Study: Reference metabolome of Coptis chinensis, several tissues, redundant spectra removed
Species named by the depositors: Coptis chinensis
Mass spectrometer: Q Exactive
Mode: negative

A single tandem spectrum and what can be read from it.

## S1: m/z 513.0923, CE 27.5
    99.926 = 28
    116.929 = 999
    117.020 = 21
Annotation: Likely inorganic or metal-containing ion. (p = 0.65)
